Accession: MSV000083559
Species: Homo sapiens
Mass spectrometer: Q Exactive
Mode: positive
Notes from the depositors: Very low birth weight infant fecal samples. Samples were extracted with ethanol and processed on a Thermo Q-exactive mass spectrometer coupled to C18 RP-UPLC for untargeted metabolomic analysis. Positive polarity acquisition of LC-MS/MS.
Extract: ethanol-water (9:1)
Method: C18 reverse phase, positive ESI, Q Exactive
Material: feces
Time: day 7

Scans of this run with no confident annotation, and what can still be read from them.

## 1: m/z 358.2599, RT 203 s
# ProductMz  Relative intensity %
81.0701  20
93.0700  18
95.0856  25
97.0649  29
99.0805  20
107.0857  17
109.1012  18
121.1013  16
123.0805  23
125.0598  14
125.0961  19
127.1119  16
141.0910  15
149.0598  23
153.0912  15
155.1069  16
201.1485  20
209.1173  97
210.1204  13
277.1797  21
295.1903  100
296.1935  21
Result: Ion formula probably C19H36NO5+. Confidence 0.56.
Annotated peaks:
  295.1903 C17H27O4+ (C2H9NO lost)
  277.1797 C17H25O3+ (C2H11NO2 lost)
  201.1485 C11H21O3+
  155.1069 C9H15O2+
  153.0912 C9H13O2+
  149.0598 C9H9O2+
  141.0910 C8H13O2+
  127.1119 C8H15O+
  125.0961 C8H13O+
  125.0598 C7H9O2+
  123.0805 C8H11O+
  121.1013 C9H13+
  109.1012 C8H13+
  107.0857 C8H11+
  99.0805 C6H11O+
  97.0649 C6H9O+
  95.0856 C7H11+
  93.0700 C7H9+
  81.0701 C6H9+

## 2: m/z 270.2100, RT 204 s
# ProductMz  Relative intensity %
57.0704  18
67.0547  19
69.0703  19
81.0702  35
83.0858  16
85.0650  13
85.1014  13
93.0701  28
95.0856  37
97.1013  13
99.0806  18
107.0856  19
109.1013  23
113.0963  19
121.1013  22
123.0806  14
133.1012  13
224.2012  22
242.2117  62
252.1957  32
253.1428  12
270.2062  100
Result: By mass alone: 69.0703 C5H9+, 67.0547 C5H7+, 57.0704 C4H9+.

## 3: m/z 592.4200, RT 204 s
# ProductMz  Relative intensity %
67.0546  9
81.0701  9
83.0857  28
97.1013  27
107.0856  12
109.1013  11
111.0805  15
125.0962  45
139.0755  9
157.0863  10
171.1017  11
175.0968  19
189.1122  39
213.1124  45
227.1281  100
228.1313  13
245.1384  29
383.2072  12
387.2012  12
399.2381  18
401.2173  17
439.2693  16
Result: Formula candidates: C34H58NO7+ (88% of fragment height). If C34H58NO7+: fragment formulas: 439.2693 C24H39O7+, 399.2381 C21H35O7+, 383.2072 C20H31O7+, 245.1384 C12H21O5+, 227.1281 C12H19O4+, 213.1124 C11H17O4+, 189.1122 C9H17O4+, 175.0968 C8H15O4+, 171.1017 C9H15O3+, 157.0863 C8H13O3+, 139.0755 C8H11O2+, 125.0962 C8H13O+, 111.0805 C7H11O+, 109.1013 C8H13+, 107.0856 C8H11+, 97.1013 C7H13+, 83.0857 C6H11+, 81.0701 C6H9+, 67.0546 C5H7+.

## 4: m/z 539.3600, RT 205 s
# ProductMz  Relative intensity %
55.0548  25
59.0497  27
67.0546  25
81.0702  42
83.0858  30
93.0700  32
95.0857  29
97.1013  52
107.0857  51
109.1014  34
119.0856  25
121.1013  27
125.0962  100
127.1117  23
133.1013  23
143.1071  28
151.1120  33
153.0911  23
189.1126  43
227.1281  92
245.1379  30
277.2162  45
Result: Ion formula probably C30H51O8+. Confidence 0.88.
Annotated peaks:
  277.2162 C18H29O2+
  245.1379 C12H21O5+
  227.1281 C12H19O4+
  189.1126 C9H17O4+
  153.0911 C9H13O2+
  151.1120 C10H15O+
  143.1071 C8H15O2+
  133.1013 C10H13+
  127.1117 C8H15O+
  125.0962 C8H13O+
  121.1013 C9H13+
  119.0856 C9H11+
  109.1014 C8H13+
  107.0857 C8H11+
  97.1013 C7H13+
  95.0857 C7H11+
  93.0700 C7H9+
  83.0858 C6H11+
  81.0702 C6H9+
  67.0546 C5H7+
  59.0497 C3H7O+
  55.0548 C4H7+

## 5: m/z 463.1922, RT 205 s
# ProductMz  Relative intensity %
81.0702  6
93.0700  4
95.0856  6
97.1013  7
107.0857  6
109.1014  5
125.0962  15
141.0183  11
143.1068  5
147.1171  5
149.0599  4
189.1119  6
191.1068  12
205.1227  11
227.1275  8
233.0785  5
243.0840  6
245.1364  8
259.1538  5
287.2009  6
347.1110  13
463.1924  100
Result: Ion C22H32NaO9+, likely [M+Na]+ of C22H32O9; structure open. This scan alone may not settle the call. Confidence 0.70.
Annotated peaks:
  463.1924 C22H32NaO9+ (precursor)
  347.1110 C16H20NaO7+
  287.2009 C19H27O2+
  259.1538 C13H23O5+
  245.1364 C10H22NaO5+
  243.0840 C9H16NaO6+
  233.0785 C11H14NaO4+
  227.1275 C12H19O4+
  205.1227 C13H17O2+
  191.1068 C12H15O2+
  189.1119 C9H17O4+
  149.0599 C9H9O2+
  147.1171 C11H15+
  143.1068 C8H15O2+
  141.0183 C6H5O4+
  125.0962 C8H13O+
  109.1014 C8H13+
  107.0857 C8H11+
  97.1013 C7H13+
  95.0856 C7H11+
  93.0700 C7H9+
  81.0702 C6H9+

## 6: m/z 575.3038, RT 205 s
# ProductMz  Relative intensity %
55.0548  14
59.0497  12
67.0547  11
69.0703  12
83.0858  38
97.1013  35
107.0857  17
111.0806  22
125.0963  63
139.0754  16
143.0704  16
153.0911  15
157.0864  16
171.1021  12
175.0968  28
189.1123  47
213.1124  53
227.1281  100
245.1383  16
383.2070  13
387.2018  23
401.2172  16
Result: Ion formula probably C28H47O12+.
Annotated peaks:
  401.2172 C20H33O8+
  387.2018 C19H31O8+
  383.2070 C20H31O7+
  245.1383 C12H21O5+
  227.1281 C12H19O4+
  213.1124 C11H17O4+
  189.1123 C9H17O4+
  175.0968 C8H15O4+
  171.1021 C9H15O3+
  157.0864 C8H13O3+
  153.0911 C9H13O2+
  143.0704 C7H11O3+
  139.0754 C8H11O2+
  125.0963 C8H13O+
  111.0806 C7H11O+
  107.0857 C8H11+
  97.1013 C7H13+
  83.0858 C6H11+
  69.0703 C5H9+
  67.0547 C5H7+
  59.0497 C3H7O+
  55.0548 C4H7+

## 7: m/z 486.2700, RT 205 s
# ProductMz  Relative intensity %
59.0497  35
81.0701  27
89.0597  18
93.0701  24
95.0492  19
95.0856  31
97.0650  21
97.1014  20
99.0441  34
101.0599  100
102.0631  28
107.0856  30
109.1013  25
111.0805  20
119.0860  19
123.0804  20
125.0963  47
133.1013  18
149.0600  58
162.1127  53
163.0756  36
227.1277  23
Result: Formula candidates: C24H40NO9+ (95% of fragment height). If right, neutral C24H36O9, [M+NH4]+. If C24H40NO9+: assigned ions: 227.1277 C12H19O4+, 163.0756 C10H11O2+, 162.1127 C7H16NO3+, 149.0600 C9H9O2+, 133.1013 C10H13+, 125.0963 C8H13O+, 123.0804 C8H11O+, 119.0860 C9H11+, 111.0805 C7H11O+, 109.1013 C8H13+, 107.0856 C8H11+, 101.0599 C5H9O2+, 99.0441 C5H7O2+, 97.1014 C7H13+, 97.0650 C6H9O+, 95.0856 C7H11+, 95.0492 C6H7O+, 93.0701 C7H9+, 89.0597 C4H9O2+, 81.0701 C6H9+, 59.0497 C3H7O+.

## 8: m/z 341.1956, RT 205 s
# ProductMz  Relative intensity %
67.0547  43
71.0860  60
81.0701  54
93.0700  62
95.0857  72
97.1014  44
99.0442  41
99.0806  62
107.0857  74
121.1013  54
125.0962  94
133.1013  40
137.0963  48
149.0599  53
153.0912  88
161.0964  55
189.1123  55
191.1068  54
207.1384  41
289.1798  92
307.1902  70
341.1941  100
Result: Ion formula probably C18H29O6+. This scan alone may not settle the call. Confidence 0.87.
Annotated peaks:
  341.1941 C18H29O6+ (precursor)
  207.1384 C13H19O2+
  191.1068 C12H15O2+
  189.1123 C9H17O4+
  161.0964 C11H13O+
  153.0912 C9H13O2+
  149.0599 C9H9O2+
  137.0963 C9H13O+
  133.1013 C10H13+
  125.0962 C8H13O+
  121.1013 C9H13+
  107.0857 C8H11+
  99.0806 C6H11O+
  99.0442 C5H7O2+
  97.1014 C7H13+
  95.0857 C7H11+
  93.0700 C7H9+
  81.0701 C6H9+
  71.0860 C5H11+
  67.0547 C5H7+

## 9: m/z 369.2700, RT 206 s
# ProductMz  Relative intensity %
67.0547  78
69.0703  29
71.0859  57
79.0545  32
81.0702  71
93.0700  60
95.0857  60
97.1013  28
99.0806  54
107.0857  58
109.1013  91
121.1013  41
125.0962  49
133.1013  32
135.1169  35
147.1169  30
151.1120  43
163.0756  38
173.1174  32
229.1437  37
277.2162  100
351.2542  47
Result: By mass alone: 151.1120 C10H15O+, 147.1169 C11H15+, 135.1169 C10H15+, 133.1013 C10H13+, 121.1013 C9H13+, 109.1013 C8H13+, 107.0857 C8H11+, 97.1013 C7H13+, 95.0857 C7H11+, 93.0700 C7H9+, 81.0702 C6H9+, 79.0545 C6H7+, 71.0859 C5H11+, 69.0703 C5H9+, 67.0547 C5H7+.

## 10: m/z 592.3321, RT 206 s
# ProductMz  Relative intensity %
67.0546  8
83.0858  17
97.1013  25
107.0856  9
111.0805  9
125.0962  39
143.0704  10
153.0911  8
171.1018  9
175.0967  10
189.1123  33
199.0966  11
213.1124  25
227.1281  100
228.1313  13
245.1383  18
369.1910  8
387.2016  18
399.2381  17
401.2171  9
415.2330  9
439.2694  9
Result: Ion formula probably C28H50NO12+.
Annotated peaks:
  439.2694 C24H39O7+
  415.2330 C21H35O8+
  401.2171 C20H33O8+
  399.2381 C21H35O7+
  387.2016 C19H31O8+
  369.1910 C19H29O7+
  245.1383 C12H21O5+
  227.1281 C12H19O4+
  213.1124 C11H17O4+
  199.0966 C10H15O4+
  189.1123 C9H17O4+
  175.0967 C8H15O4+
  171.1018 C9H15O3+
  153.0911 C9H13O2+
  143.0704 C7H11O3+
  125.0962 C8H13O+
  111.0805 C7H11O+
  107.0856 C8H11+
  97.1013 C7H13+
  83.0858 C6H11+
  67.0546 C5H7+

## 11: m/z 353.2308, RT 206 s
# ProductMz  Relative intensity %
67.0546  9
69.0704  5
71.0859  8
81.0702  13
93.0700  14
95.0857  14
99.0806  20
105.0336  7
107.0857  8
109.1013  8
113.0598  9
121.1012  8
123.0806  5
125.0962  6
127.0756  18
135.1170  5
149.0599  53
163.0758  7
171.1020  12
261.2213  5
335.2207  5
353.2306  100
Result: Ion formula probably C18H34NaO5+. Confidence 0.79.
Annotated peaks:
  353.2306 C18H34NaO5+ (precursor)
  335.2207 C18H32NaO4+ (H2O lost)
  261.2213 C18H29O+ (H5NaO4 lost)
  171.1020 C9H15O3+
  163.0758 C10H11O2+
  149.0599 C9H9O2+
  135.1170 C10H15+
  127.0756 C7H11O2+
  125.0962 C8H13O+
  123.0806 C8H11O+
  121.1012 C9H13+
  113.0598 C6H9O2+
  109.1013 C8H13+
  107.0857 C8H11+
  105.0336 C7H5O+
  99.0806 C6H11O+
  95.0857 C7H11+
  93.0700 C7H9+
  81.0702 C6H9+
  71.0859 C5H11+
  69.0704 C5H9+
  67.0546 C5H7+

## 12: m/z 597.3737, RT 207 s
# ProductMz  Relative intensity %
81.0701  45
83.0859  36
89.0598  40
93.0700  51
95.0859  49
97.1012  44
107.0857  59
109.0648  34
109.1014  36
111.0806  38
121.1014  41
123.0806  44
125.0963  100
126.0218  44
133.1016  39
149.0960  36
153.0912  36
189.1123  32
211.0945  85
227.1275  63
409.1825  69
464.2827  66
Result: By mass alone: 133.1016 C10H13+, 121.1014 C9H13+, 109.1014 C8H13+, 107.0857 C8H11+, 97.1012 C7H13+, 95.0859 C7H11+, 93.0700 C7H9+, 89.0598 C4H9O2+, 83.0859 C6H11+, 81.0701 C6H9+. Often a marker: 89.0598 (polyethylene glycol unit); isomers are possible.

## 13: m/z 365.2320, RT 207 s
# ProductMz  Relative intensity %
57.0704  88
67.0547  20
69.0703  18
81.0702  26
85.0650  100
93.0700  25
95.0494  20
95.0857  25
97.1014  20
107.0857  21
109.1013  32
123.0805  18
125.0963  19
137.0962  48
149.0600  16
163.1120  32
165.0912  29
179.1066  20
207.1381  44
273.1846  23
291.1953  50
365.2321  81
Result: The ion is C21H33O5+. This scan alone may not settle the call. Confidence 0.97.
Annotated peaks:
  365.2321 C21H33O5+ (precursor)
  291.1953 C18H27O3+ (C3H6O2 lost)
  273.1846 C18H25O2+ (C3H8O3 lost)
  207.1381 C13H19O2+
  179.1066 C11H15O2+
  165.0912 C10H13O2+
  163.1120 C11H15O+
  149.0600 C9H9O2+
  137.0962 C9H13O+
  125.0963 C8H13O+
  123.0805 C8H11O+
  109.1013 C8H13+
  107.0857 C8H11+
  97.1014 C7H13+
  95.0857 C7H11+
  95.0494 C6H7O+
  93.0700 C7H9+
  85.0650 C5H9O+
  81.0702 C6H9+
  69.0703 C5H9+
  67.0547 C5H7+
  57.0704 C4H9+

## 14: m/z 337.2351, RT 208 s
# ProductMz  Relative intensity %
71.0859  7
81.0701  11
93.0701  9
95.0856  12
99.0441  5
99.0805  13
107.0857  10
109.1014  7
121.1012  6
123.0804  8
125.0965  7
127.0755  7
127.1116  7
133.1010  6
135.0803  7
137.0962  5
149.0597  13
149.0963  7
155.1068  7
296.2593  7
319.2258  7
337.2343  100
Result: Ion C18H34NaO4+, likely [M+Na]+ of C18H34O4; structure open. Confidence 0.78.
Annotated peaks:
  337.2343 C18H34NaO4+ (precursor)
  319.2258 C18H32NaO3+ (H2O lost)
  155.1068 C9H15O2+
  149.0963 C10H13O+
  137.0962 C9H13O+
  135.0803 C9H11O+
  133.1010 C10H13+
  127.1116 C8H15O+
  127.0755 C7H11O2+
  125.0965 C8H13O+
  123.0804 C8H11O+
  121.1012 C9H13+
  109.1014 C8H13+
  107.0857 C8H11+
  99.0805 C6H11O+
  99.0441 C5H7O2+
  95.0856 C7H11+
  93.0701 C7H9+
  81.0701 C6H9+
  71.0859 C5H11+

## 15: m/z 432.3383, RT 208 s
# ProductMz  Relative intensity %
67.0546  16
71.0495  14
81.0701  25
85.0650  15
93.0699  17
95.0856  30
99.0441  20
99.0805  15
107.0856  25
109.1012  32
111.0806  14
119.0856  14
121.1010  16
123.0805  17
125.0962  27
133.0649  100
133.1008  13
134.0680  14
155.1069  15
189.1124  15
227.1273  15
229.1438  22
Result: By mass alone: 133.1008 C10H13+, 121.1010 C9H13+, 119.0856 C9H11+, 109.1012 C8H13+, 107.0856 C8H11+, 95.0856 C7H11+, 93.0699 C7H9+, 85.0650 C5H9O+, 81.0701 C6H9+, 71.0495 C4H7O+, 67.0546 C5H7+.
